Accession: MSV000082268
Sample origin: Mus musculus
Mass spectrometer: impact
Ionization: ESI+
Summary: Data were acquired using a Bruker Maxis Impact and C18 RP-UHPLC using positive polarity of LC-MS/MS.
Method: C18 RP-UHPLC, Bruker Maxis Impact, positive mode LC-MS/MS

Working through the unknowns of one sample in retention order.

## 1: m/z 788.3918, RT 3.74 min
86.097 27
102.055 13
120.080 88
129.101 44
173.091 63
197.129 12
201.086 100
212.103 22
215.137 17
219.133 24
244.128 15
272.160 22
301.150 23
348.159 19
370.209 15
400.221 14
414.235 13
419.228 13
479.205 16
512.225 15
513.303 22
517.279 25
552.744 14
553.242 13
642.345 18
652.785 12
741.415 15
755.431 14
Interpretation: Fragments with one fitting formula: 102.055 C4H8NO2+, 86.097 C5H12N+. Often a marker: 86.097 (leucine or isoleucine immonium); isomers are possible.

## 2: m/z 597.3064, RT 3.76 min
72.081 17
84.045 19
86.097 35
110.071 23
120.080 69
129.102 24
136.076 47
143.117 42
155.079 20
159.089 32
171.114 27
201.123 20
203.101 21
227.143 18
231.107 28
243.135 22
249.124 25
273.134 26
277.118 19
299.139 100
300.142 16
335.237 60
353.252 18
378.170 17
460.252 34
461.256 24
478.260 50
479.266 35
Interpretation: Fragments with one fitting formula: 86.097 C5H12N+, 84.045 C4H6NO+, 72.081 C4H10N+. Often a marker: 86.097 (leucine or isoleucine immonium), 84.045 (glutamate or glutamine fragment); isomers are possible.

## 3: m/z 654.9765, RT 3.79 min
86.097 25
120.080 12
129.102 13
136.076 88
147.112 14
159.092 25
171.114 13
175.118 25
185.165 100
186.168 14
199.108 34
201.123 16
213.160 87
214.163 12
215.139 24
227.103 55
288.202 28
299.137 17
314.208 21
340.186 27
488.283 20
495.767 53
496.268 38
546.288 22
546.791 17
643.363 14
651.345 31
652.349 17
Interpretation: Fragments with one fitting formula: 147.112 C6H15N2O2+, 86.097 C5H12N+. Often a marker: 86.097 (leucine or isoleucine immonium); isomers are possible.

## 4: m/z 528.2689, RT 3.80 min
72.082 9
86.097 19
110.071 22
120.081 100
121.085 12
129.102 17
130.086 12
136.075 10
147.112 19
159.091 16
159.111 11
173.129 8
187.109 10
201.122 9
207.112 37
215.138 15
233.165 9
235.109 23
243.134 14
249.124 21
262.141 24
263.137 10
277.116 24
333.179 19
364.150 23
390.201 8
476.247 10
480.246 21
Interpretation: Fragments with one fitting formula: 86.097 C5H12N+, 72.082 C4H10N+. Often a marker: 86.097 (leucine or isoleucine immonium); isomers are possible.

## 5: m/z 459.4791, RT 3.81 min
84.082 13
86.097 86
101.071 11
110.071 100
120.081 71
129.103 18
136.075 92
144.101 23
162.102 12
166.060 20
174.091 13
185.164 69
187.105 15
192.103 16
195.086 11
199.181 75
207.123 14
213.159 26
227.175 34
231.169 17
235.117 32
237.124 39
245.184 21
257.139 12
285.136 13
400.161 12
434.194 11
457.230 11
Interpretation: Fragments with one fitting formula: 101.071 C4H9N2O+, 86.097 C5H12N+, 84.082 C5H10N+. Often a marker: 86.097 (leucine or isoleucine immonium); isomers are possible.

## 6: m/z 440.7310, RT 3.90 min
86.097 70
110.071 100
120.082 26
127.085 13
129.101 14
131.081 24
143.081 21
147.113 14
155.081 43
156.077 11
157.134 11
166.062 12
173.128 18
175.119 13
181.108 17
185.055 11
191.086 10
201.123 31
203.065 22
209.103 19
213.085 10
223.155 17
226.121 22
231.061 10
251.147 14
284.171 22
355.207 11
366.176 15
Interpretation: Fragments with one fitting formula: 86.097 C5H12N+. Often a marker: 86.097 (leucine or isoleucine immonium); isomers are possible.

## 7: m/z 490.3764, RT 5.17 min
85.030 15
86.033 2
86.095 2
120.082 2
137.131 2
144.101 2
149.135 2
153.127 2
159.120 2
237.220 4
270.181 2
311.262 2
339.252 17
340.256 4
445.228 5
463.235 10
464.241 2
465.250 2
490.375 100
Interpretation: Fragments with one fitting formula: 86.095 C5H12N+, 85.030 C4H5O2+.

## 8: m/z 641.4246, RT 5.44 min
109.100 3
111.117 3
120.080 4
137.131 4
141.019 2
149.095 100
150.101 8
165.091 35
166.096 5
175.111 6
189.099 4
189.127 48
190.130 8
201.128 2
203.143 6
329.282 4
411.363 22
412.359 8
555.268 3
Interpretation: Likely formula C35H60O10 ([M+H]+, ion C35H61O10+). (p = 0.78)

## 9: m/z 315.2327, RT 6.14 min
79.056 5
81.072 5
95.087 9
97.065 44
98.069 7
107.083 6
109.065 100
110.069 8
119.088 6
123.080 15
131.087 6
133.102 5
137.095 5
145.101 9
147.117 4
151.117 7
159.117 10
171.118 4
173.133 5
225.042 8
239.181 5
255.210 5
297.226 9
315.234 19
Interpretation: Tentatively progesterone, CC(=O)C1CCC2C3CCC4=CC(=O)CCC4(C)C3CCC12C (C21H30O2, [M+H]+). Class: Steroids and steroid derivatives. (p = 0.54).
Ranked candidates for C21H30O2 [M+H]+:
progesterone, CC(=O)C1CCC2C3CCC4=CC(=O)CCC4(C)C3CCC12C 0.54
CC(=O)C1CCC2C1CCC1(C)C2CCC2=CC(=O)CCC21C 0.16
CC(=O)C1CCC2C3CCC4=CC(=O)CCC4C3(C)CCC12C 0.06
CC(=O)C1CCC2C3CCC4=CCC(=O)CC4(C)C3CCC12C 0.04
something else 0.20

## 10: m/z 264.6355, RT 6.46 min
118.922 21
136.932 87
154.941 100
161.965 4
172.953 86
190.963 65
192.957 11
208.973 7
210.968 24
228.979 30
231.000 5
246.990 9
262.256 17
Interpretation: Reads as inorganic or metal-containing ion. (p = 0.80)

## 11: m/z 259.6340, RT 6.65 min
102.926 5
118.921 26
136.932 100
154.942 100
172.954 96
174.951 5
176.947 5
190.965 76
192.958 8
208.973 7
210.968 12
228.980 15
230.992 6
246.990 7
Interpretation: Reads as inorganic or metal-containing ion. (p = 0.80)

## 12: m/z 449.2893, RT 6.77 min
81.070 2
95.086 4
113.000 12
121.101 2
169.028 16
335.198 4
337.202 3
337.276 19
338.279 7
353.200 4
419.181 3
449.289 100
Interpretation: Fragments with one fitting formula: 95.086 C7H11+, 81.070 C6H9+. Formula candidates: C24H42NaO6+, score 0.16.

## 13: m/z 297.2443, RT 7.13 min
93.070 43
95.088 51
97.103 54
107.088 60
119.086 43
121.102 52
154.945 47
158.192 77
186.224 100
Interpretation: Best ion formula, uncertain: C18H33O3+. Some main peaks are unassigned, so the spectrum may be mixed.

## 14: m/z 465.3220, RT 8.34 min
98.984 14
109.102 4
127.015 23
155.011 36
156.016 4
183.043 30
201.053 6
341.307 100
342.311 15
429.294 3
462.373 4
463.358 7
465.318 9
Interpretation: Formula candidates: C25H46NaO6+, score 0.09.

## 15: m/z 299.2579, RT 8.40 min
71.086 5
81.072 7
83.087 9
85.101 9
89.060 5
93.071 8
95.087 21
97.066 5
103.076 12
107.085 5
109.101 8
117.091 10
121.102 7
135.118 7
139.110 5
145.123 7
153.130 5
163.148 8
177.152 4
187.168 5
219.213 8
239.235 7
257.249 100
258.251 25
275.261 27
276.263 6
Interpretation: Precursor loses C2H2O to 257.249. Likely formula C18H34O3 ([M+H]+, ion C18H35O3+). (p = 0.78)

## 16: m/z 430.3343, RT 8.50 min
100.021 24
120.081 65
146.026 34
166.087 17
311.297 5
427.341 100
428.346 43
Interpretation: The ion is C27H44NO3+. This scan alone may not settle the call. Some main peaks are unassigned, so the spectrum may be mixed.

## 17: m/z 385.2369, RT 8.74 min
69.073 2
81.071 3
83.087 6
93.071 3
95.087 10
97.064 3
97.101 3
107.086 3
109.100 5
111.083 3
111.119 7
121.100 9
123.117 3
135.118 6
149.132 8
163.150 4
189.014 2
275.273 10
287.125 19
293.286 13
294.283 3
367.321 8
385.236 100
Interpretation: Fragments with one fitting formula: 163.150 C12H19+, 135.118 C10H15+, 111.119 C8H15+, 107.086 C8H11+, 97.101 C7H13+, 95.087 C7H11+, 83.087 C6H11+, 81.071 C6H9+.

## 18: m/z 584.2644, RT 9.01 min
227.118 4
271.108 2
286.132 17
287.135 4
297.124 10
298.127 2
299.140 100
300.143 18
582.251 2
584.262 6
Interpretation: Formula candidates: C35H38NO7+, score 0.09.

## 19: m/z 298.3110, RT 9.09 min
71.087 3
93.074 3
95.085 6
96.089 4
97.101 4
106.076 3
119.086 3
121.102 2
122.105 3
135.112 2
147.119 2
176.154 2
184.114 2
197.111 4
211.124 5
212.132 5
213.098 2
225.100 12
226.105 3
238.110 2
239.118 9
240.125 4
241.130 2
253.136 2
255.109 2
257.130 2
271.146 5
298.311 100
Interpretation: Fragments with one fitting formula: 97.101 C7H13+, 71.087 C5H11+.

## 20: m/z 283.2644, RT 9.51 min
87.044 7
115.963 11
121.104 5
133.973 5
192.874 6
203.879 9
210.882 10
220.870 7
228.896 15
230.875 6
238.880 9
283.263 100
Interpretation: Best ion formula, uncertain: C18H35O2+. This spectrum alone may not be enough to confirm it.

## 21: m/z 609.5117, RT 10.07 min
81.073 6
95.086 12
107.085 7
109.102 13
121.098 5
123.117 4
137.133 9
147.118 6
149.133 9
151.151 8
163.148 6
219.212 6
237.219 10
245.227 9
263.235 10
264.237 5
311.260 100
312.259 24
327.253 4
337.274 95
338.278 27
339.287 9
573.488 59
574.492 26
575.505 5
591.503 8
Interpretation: Precursor loses 2 H2O to 573.488. Fragments with one fitting formula: 137.133 C10H17+. Formula candidates: C38H65N4O2+, score 0.17.
